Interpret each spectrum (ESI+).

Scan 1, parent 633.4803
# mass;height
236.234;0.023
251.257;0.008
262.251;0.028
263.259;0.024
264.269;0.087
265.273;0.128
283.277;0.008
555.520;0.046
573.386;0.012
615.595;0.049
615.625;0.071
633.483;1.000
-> Best ion formula, uncertain: C37H70KO5+. This ion alone may not settle the call. It comes off at 483 s.

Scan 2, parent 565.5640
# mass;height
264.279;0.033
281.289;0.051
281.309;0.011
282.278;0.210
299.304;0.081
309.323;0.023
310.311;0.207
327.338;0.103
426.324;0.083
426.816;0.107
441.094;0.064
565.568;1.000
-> Likely N-[2-(hexadecanoylamino)ethyl]octadecanamide, CCCCCCCCCCCCCCCCCC(=O)NCCNC(=O)CCCCCCCCCCCCCCC or a close isomer (C36H72N2O2, [M+H]+). Estimated probability 0.73. It comes off at 466 s.
Chance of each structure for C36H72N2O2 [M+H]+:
- N-[2-(hexadecanoylamino)ethyl]octadecanamide, CCCCCCCCCCCCCCCCCC(=O)NCCNC(=O)CCCCCCCCCCCCCCC 0.73
- not listed 0.27
Annotated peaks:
- 282.278: C18H36NO+
- 299.304: C18H39N2O+
- 310.311: C20H40NO+
- 327.338: C20H43N2O+
- 565.568: C36H73N2O2+ (precursor)

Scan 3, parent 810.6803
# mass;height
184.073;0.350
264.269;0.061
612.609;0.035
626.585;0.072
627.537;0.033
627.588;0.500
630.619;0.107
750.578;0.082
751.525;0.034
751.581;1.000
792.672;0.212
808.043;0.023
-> Losses from the precursor: H2O to 792.672, C6H12O6 to 630.619. It comes off at 477 s.

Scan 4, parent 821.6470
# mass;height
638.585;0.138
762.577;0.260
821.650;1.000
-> C46H91N2NaO6P+; most likely C46H91N2O6P as [M+Na]+. No structure assigned. Estimated probability 0.98. It comes off at 456 s.
Annotated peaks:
- 762.577: C43H82NNaO6P+
- 821.650: C46H91N2NaO6P+ (precursor)

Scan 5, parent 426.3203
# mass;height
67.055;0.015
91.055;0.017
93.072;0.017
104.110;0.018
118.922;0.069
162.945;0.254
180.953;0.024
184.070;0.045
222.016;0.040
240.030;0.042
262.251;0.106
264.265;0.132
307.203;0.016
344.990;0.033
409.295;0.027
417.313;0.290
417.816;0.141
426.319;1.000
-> Losses from the precursor: C6H10O5 to 264.265. Small ions: 91.055 C7H7+, 67.055 C5H7+. It comes off at 483 s.

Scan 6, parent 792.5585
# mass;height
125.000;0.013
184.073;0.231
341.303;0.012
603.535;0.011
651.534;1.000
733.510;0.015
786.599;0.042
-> Best ion formula, uncertain: C45H79NO8P+. Estimated probability 0.81. It comes off at 417 s.
Annotated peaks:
- 184.073: C5H15NO4P+
- 651.534: C43H71O4+

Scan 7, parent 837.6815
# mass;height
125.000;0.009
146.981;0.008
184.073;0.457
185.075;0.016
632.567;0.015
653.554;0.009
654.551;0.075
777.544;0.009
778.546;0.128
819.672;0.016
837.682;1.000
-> Probably SM 44:4;O2, C49H93N2O6P, as [M+H]+. Estimated probability 0.79. It comes off at 451 s.
Annotated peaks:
- 184.073: C5H15NO4P+
- 837.682: C49H94N2O6P+ (precursor)

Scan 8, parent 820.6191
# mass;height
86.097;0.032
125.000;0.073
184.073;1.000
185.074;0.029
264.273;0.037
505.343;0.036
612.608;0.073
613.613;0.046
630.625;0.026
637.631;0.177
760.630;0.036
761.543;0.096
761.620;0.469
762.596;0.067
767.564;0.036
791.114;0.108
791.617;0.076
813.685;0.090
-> C48H87NO7P+; most likely C48H86NO7P as [M+H]+. No structure assigned. Likely class: Glycerophospholipids. Estimated probability 0.84. It comes off at 467 s.
Annotated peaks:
- 125.000: C2H6O4P+
- 184.073: C5H15NO4P+
- 612.608: C42H78NO+
- 613.613: C39H81O4+
- 637.631: C45H81O+
- 761.543: C45H78O7P+
- 761.620: C47H86O5P+

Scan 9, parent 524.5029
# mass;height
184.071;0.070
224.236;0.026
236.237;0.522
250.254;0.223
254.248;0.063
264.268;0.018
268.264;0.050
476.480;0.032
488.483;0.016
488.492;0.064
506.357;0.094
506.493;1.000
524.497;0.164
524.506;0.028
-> Probably Cer 33:1;O2, C33H65NO3, as [M+H]+. Estimated probability 0.79. It comes off at 393 s.
Annotated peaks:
- 236.237: C16H30N+
- 250.254: C17H32N+
- 254.248: C16H32NO+
- 268.264: C17H34NO+
- 506.493: C33H64NO2+
- 524.506: C33H66NO3+ (precursor)

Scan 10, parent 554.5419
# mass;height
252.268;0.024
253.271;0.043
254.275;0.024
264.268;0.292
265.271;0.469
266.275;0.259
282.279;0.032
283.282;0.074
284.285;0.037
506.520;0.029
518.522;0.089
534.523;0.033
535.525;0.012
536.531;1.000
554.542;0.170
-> The ion is C35H70NO3+. The selected precursor is its M+2 isotope peak. It comes off at 432 s.

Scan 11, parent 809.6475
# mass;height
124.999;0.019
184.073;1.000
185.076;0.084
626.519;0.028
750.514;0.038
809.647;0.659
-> Best ion formula, uncertain: C47H90N2O6P+. This scan alone may not settle the call. Estimated probability 0.65. It comes off at 411 s.
Annotated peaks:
- 184.073: C5H15NO4P+
- 809.647: C47H90N2O6P+ (precursor)

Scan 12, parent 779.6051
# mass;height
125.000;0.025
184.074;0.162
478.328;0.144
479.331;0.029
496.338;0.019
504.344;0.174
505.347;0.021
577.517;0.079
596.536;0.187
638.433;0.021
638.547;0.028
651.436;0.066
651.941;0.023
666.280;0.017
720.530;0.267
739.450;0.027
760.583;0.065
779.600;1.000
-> A weak lead: SM 38:2;O2, C43H85N2O6P, [M+Na]+. This ion alone may not settle the call. Estimated probability 0.65. It comes off at 407 s.
Annotated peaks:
- 720.530: C40H76NNaO6P+
- 779.600: C43H85N2NaO6P+ (precursor)

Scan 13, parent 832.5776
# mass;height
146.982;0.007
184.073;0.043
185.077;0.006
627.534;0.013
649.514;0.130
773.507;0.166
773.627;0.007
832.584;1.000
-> C46H84NNaO8P+; most likely C46H84NO8P as [M+Na]+. No structure assigned. Estimated probability 0.80. It comes off at 462 s.
Annotated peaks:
- 146.982: C2H5NaO4P+
- 773.507: C43H75NaO8P+
- 832.584: C46H84NNaO8P+ (precursor)

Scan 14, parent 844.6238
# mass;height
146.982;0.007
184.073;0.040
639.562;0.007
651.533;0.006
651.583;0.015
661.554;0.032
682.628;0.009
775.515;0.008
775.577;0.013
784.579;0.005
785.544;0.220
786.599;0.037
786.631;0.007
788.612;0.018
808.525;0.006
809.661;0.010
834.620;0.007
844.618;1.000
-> C48H88NNaO7P+; most likely C48H88NO7P as [M+Na]+. No structure assigned. Likely class: Glycerophospholipids. This scan alone may not settle the call. Estimated probability 0.72. It comes off at 464 s.
Annotated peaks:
- 785.544: C45H79NaO7P+
- 844.618: C48H88NNaO7P+ (precursor)

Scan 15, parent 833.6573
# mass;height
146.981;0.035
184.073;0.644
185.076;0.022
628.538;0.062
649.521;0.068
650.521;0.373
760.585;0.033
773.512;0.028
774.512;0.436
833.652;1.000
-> A weak lead: SM 44:6;O2, C49H89N2O6P, [M+H]+. It comes off at 405 s.

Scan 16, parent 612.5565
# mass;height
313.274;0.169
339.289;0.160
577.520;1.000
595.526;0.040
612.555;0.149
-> Best ion formula, uncertain: C37H74NO5+. It comes off at 481 s.
Annotated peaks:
- 313.274: C19H37O3+
- 339.289: C21H39O3+
- 577.520: C37H69O4+
- 595.526: C37H71O5+
- 612.555: C37H74NO5+ (precursor)

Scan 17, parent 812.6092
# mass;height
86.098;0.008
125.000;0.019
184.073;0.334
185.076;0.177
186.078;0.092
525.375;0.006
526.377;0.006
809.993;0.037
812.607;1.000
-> Probably PC 38:4, C46H84NO8P, as [M+H]+. The selected precursor is its M+2 isotope peak. Estimated probability 0.77. It comes off at 417 s.

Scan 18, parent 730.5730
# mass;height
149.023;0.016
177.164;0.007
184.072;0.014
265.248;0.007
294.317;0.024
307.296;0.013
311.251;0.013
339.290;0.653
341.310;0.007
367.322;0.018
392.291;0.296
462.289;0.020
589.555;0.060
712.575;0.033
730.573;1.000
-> A weak lead: PE O-36:2, C41H80NO7P, [M+H]+. Estimated probability 0.54. It comes off at 468 s.
Annotated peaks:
- 339.290: C21H39O3+
- 392.291: C20H43NO4P+
- 589.555: C39H73O3+
- 730.573: C41H81NO7P+ (precursor)

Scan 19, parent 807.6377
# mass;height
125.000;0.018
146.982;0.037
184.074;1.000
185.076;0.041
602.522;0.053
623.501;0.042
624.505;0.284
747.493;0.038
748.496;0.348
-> A weak lead: SM 42:5;O2, C47H87N2O6P, [M+H]+. Estimated probability 0.69. It comes off at 395 s.
Annotated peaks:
- 184.074: C5H15NO4P+

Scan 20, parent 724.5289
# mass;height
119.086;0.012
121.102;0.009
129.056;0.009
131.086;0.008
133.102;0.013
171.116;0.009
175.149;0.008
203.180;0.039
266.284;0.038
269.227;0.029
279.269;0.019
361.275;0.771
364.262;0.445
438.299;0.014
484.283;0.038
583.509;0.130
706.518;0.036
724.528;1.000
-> A weak lead: PE O-36:5, C41H74NO7P, [M+H]+. Estimated probability 0.59. It comes off at 406 s.
Annotated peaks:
- 203.180: C15H23+
- 266.284: C18H36N+
- 361.275: C23H37O3+
- 484.283: C25H43NO6P+
- 583.509: C39H67O3+
- 706.518: C41H73NO6P+
- 724.528: C41H75NO7P+ (precursor)

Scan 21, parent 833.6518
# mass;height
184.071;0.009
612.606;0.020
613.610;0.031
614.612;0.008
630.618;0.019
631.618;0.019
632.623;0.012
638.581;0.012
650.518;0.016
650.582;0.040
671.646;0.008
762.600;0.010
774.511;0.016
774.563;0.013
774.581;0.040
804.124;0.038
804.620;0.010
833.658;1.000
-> Losses from the precursor: C3H9N to 774.581. It comes off at 467 s.

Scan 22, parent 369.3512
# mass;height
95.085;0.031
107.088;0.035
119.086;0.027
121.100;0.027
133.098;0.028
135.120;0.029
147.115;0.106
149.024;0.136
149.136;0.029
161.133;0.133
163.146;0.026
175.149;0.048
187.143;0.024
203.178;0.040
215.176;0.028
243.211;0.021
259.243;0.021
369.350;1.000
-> The ion is C27H45+. Estimated probability 0.99. It comes off at 481 s.
Annotated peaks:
- 95.085: C7H11+
- 119.086: C9H11+
- 121.100: C9H13+
- 147.115: C11H15+
- 161.133: C12H17+
- 175.149: C13H19+
- 203.178: C15H23+
- 243.211: C18H27+
- 259.243: C19H31+
- 369.350: C27H45+ (precursor)

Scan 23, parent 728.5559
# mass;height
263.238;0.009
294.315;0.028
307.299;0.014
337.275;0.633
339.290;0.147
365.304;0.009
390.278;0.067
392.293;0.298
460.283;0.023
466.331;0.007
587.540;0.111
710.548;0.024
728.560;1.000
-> A weak lead: PE O-36:3, C41H78NO7P, [M+H]+. Estimated probability 0.52. It comes off at 439 s.
Annotated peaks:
- 294.315: C20H40N+
- 337.275: C21H37O3+
- 339.290: C21H39O3+
- 587.540: C39H71O3+
- 728.560: C41H79NO7P+ (precursor)

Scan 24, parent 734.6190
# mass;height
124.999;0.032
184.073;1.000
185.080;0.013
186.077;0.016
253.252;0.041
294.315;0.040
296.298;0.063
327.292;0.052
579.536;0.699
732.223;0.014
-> Candidate ion formulas, none certain: C45H85NO4P+ (89% of fragment height). It comes off at 442 s.

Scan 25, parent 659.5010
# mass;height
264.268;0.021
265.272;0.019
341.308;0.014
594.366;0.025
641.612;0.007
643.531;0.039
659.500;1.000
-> Best ion formula, uncertain: C39H72KO5+. This ion alone may not settle the call. It comes off at 486 s.

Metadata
Source: Homo sapiens
Preparation in this study: Serum lipid extraction.
Run details: clinical group: secondary progressive multiple sclerosis; material: serum; method: LC-QTOF positive mode
Study: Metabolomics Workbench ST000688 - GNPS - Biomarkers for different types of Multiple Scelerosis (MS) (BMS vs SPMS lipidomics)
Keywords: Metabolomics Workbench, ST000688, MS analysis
